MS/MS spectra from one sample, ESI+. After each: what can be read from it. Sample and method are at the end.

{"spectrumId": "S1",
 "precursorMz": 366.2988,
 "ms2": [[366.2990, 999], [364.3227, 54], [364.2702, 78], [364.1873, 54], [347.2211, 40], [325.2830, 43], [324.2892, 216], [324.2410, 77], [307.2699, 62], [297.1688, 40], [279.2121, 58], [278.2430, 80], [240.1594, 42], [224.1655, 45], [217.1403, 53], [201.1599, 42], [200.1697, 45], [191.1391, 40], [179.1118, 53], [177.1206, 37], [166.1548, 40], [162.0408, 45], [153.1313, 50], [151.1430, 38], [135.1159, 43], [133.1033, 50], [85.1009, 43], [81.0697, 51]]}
Composition C22H40NO3+; not identified further. RT = 10.3 min

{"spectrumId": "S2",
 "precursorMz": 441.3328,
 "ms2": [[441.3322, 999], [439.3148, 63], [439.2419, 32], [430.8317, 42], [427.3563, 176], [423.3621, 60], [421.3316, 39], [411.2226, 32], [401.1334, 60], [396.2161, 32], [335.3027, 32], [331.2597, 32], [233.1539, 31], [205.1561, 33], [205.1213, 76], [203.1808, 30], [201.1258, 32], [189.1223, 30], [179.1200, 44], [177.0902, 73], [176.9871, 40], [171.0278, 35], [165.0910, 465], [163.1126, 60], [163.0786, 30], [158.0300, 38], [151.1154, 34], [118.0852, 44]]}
Tentative composition C29H45O3+. RT = 10.3 min.
Assigned peaks: m/z 441.3322 C29H45O3+ (precursor) | m/z 331.2597 C22H35O2+ | m/z 205.1561 C14H21O+ | m/z 205.1213 C13H17O2+ | m/z 201.1258 C14H17O+ | m/z 177.0902 C11H13O2+ | m/z 165.0910 C10H13O2+

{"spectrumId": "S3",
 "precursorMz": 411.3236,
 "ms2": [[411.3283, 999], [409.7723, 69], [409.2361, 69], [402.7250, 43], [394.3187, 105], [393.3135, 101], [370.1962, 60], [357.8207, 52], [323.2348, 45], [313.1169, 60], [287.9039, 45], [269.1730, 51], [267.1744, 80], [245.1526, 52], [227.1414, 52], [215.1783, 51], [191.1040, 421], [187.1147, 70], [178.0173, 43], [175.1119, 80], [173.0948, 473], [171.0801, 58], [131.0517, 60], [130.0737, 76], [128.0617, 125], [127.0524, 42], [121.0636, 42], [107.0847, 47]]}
Formula candidates: C28H43O2+ (score 0.90, explains 58%). If C28H43O2+: fragments: 393.3135 C28H41O+, 323.2348 C23H31O+, 267.1744 C19H23O+, 245.1526 C16H21O2+, 227.1414 C16H19O+, 215.1783 C16H23+, 191.1040 C12H15O2+, 173.0948 C12H13O+, 171.0801 C12H11O+, 127.0524 C10H7+, 121.0636 C8H9O+, 107.0847 C8H11+. Mass differences fit H2O to 393.3135. RT = 10.4 min

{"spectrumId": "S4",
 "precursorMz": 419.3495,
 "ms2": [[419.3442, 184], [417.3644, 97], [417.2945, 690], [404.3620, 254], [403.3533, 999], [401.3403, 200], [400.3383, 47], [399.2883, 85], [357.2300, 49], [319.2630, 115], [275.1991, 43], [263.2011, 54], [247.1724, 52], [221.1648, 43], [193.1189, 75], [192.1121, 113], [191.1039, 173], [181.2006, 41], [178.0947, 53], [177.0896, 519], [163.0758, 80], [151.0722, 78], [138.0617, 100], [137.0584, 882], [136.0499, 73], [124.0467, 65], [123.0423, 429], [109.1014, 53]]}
Tentative composition C27H47O3+. RT = 10.5 min.
Assigned peaks: m/z 419.3442 C27H47O3+ (precursor) | m/z 401.3403 C27H45O2+ (H2O lost) | m/z 319.2630 C21H35O2+ | m/z 275.1991 C18H27O2+ | m/z 192.1121 C12H16O2+• | m/z 191.1039 C12H15O2+ | m/z 177.0896 C11H13O2+ | m/z 137.0584 C8H9O2+ | m/z 123.0423 C7H7O2+ | m/z 109.1014 C8H13+
Ranked candidates for C27H46O3 [M+H]+: 1-(3,5-dihydroxyphenyl)henicosan-2-one, CCCCCCCCCCCCCCCCCCCC(=O)Cc1cc(O)cc(O)c1, p=0.09 | Cc1cc(O)cc2c1OC(C)(CCCC(C)CCCC(C)CCCC(C)CO)CC2, p=0.05 | 1-(3,4-dihydroxyphenyl)henicosan-4-one, CCCCCCCCCCCCCCCCCC(=O)CCCc1ccc(O)c(O)c1, p=0.04 | not listed, p=0.82

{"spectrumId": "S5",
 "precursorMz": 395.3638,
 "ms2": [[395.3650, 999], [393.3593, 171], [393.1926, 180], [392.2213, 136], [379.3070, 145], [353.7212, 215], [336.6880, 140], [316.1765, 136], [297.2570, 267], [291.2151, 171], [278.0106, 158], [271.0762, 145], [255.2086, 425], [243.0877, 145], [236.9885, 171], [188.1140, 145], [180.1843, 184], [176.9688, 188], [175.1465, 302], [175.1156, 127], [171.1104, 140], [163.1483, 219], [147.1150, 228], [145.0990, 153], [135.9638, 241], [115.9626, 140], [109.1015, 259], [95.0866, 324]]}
Small ions: 109.1015 C8H13+. RT = 10.7 min

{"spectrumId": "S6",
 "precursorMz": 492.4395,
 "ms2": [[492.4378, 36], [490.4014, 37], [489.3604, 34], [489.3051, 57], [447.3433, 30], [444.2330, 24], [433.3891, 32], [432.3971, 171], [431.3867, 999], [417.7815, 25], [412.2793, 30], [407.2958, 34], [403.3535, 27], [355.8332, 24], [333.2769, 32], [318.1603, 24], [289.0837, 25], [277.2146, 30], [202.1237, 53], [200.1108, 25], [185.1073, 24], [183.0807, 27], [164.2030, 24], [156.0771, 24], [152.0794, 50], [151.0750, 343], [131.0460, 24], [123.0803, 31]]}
Tentative composition C31H58NO3+. RT = 10.7 min.
Assigned peaks: m/z 492.4378 C31H58NO3+ (precursor) | m/z 431.3867 C29H51O2+ (C2H7NO lost) | m/z 151.0750 C9H11O2+

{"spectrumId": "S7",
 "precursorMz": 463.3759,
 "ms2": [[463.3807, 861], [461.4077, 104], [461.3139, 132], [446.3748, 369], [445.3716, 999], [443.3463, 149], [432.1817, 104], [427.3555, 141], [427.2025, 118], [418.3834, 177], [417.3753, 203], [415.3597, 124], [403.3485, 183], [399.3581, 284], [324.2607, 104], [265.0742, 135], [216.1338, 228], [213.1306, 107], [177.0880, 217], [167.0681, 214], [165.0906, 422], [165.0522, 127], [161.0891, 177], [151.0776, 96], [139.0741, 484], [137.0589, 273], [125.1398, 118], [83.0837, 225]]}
Mass differences fit 2 H2O to 427.3555, CH2O2 + H2O to 399.3581. RT = 10.8 min

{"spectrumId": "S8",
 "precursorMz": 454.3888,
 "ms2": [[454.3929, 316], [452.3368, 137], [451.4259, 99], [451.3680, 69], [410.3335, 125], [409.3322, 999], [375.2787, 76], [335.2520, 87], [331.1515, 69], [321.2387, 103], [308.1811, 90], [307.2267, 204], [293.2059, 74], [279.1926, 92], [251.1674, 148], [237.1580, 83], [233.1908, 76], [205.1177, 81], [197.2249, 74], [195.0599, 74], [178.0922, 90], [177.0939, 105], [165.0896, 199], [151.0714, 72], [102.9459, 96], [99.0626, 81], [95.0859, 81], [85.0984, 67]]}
Mass differences fit C2H7N to 409.3322. Small ions: 95.0859 C7H11+. RT = 10.8 min

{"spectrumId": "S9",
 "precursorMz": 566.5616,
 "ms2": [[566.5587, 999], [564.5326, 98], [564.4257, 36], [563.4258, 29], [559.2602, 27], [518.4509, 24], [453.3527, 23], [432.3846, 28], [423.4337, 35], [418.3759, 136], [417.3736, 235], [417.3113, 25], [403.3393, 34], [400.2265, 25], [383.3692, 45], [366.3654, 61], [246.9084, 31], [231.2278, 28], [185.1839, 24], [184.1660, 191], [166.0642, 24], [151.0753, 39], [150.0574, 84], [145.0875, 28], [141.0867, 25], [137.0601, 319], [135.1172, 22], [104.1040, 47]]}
Small ions: 151.0753 C9H11O2+. RT = 10.9 min

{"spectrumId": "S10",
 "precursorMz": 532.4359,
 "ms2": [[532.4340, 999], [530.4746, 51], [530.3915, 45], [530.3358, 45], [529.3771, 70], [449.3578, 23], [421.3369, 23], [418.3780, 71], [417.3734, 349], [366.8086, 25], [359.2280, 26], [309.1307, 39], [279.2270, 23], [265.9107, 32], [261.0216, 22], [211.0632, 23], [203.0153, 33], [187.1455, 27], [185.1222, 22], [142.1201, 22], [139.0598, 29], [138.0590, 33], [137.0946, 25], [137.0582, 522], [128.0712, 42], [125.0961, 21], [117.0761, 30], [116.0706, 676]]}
Formula candidates: C30H62NO4S+ (score 0.25, explains 54%). Small ions: 116.0706 C5H10NO2+. RT = 11.2 min

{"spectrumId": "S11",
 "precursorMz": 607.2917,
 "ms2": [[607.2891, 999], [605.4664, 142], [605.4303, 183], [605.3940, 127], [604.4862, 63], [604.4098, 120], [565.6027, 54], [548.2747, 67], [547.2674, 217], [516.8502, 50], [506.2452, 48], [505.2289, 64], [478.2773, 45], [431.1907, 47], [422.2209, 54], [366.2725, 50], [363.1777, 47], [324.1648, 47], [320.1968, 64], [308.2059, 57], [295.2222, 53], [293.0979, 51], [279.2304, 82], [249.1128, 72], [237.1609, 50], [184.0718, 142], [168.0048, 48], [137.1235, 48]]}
Mass differences fit C2H4O2 to 547.2674. RT = 11.2 min

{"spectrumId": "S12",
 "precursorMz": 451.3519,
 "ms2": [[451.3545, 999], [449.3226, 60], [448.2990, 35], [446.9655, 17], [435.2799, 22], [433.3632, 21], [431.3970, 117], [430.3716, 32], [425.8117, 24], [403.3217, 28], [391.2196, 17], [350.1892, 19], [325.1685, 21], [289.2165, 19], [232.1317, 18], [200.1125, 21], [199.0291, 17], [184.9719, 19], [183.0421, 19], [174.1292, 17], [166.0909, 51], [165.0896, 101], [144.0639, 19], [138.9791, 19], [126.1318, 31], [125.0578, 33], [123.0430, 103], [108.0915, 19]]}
Tentative composition C29H48NaO2+. Another ion of the same compound would help confirm this. RT = 11.3 min

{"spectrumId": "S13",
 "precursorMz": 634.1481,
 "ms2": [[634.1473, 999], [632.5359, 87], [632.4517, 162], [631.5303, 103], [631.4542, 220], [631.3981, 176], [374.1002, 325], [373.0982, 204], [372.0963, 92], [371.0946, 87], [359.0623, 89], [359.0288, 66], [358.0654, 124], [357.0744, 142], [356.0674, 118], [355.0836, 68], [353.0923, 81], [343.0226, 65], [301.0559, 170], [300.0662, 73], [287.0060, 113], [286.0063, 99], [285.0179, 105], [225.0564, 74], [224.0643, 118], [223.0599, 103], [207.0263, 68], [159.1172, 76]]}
Tentative composition C39H24NO8+. RT = 11.4 min

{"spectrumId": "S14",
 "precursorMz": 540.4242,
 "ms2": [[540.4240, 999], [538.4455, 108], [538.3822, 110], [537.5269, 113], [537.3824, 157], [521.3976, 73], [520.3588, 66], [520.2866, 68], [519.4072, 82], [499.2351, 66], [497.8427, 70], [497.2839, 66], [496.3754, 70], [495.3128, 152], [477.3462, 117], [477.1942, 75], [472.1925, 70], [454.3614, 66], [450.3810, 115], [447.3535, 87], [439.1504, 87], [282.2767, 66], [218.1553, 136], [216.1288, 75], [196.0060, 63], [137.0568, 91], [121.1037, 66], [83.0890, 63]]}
Tentative composition C31H58NO6+. RT = 11.6 min

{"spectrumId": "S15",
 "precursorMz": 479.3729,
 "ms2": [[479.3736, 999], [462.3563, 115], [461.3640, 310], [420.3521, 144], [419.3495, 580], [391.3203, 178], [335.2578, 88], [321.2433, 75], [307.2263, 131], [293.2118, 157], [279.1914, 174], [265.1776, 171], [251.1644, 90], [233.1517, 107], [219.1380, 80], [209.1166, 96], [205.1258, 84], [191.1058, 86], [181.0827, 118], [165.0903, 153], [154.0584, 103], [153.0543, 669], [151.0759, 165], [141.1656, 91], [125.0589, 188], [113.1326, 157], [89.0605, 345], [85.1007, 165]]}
Ion C29H51O5+, likely [M+H]+ of C29H50O5; structure open. RT = 11.8 min.
Assigned peaks: m/z 479.3736 C29H51O5+ (precursor) | m/z 419.3495 C27H47O3+ (C2H4O2 lost) | m/z 391.3203 C25H43O3+ (C4H8O2 lost) | m/z 335.2578 C21H35O3+ | m/z 307.2263 C19H31O3+ | m/z 265.1776 C16H25O3+ | m/z 251.1644 C15H23O3+ | m/z 233.1517 C15H21O2+ | m/z 219.1380 C14H19O2+ | m/z 209.1166 C12H17O3+ | m/z 191.1058 C12H15O2+ | m/z 165.0903 C10H13O2+ | m/z 153.0543 C8H9O3+ | m/z 125.0589 C7H9O2+ | m/z 113.1326 C8H17+ | m/z 85.1007 C6H13+

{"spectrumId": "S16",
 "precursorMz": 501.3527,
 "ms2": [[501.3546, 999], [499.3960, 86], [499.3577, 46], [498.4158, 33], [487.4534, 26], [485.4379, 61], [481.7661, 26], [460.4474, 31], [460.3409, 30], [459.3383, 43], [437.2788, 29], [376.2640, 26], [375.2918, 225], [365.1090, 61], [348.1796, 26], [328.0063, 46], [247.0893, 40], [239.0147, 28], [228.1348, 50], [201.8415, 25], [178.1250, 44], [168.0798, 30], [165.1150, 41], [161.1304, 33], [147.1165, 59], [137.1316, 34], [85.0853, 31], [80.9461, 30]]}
Mass differences fit C2H2O to 459.3383. Small ions: 147.1165 C11H15+, 137.1316 C10H17+. RT = 12.0 min

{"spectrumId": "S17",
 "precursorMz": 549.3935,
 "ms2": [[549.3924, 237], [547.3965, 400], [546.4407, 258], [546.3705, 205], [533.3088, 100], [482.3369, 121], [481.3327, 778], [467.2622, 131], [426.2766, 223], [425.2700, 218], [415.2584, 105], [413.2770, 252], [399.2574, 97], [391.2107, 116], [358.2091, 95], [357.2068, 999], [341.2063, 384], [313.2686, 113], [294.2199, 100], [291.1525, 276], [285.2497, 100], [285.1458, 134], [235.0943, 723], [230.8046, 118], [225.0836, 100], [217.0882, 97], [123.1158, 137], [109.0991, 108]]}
Mass differences fit C5H8 to 481.3327. Small ions: 123.1158 C9H15+. RT = 12.2 min

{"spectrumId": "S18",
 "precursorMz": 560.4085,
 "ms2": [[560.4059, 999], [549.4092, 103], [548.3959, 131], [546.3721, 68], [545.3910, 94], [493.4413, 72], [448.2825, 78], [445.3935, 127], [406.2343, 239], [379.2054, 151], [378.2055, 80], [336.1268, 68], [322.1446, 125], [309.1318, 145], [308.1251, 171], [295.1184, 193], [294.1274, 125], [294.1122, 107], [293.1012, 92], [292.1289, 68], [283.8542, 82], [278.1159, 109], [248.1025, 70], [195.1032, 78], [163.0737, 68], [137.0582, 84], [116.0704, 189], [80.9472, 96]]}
Formula candidates: C37H54NO3+ (score 0.20, explains 66%). Small ions: 116.0704 C5H10NO2+. RT = 12.2 min

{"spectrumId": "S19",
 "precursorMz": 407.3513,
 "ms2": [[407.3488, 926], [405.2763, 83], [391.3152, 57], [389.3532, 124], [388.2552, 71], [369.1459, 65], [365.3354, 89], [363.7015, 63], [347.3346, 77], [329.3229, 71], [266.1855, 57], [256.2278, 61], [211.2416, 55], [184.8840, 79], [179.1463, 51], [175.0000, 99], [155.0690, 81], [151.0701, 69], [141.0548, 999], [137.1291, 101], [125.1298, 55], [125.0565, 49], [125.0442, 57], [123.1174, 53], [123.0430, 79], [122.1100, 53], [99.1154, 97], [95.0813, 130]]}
Tentative composition C26H47O3+. RT = 12.2 min.
Assigned peaks: m/z 407.3488 C26H47O3+ (precursor) | m/z 391.3152 C25H43O3+ (CH4 lost) | m/z 211.2416 C15H31+ | m/z 155.0690 C8H11O3+ | m/z 141.0548 C7H9O3+ | m/z 123.0430 C7H7O2+ | m/z 99.1154 C7H15+
Ranked candidates for C26H46O3 [M+H]+: 3-[(E)-docos-1-enyl]oxolane-2,5-dione, CCCCCCCCCCCCCCCCCCCCC=CC1CC(=O)OC1=O, p=0.06 | [3-(2-ethylhexoxy)-5-undecoxyphenyl]methanol, CCCCCCCCCCCOc1cc(CO)cc(OCC(CC)CCCC)c1, p=0.06 | not listed, p=0.88

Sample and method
Organism: Mus musculus
Acquired on: maXis
Strain: C57Bl/6
Extract: ethanol-water (9:1)
Genotype: wild type
Treatment: normal chow diet
Time: 6 months
Method: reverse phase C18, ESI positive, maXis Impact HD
Antibiotics: none
Material: feces
Data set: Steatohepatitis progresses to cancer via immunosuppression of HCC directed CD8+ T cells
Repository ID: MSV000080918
